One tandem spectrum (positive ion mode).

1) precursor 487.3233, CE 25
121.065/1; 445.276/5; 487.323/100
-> Likely formula C24H48O8 ([M+Na]+, ion C24H48NaO8+). Likely class: Organooxygen compounds. Another ion of the same compound would help confirm this.
Annotated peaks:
121.065: C8H9O+
445.276: C21H42NaO8+ loss of C3H6
487.323: C24H48NaO8+ precursor
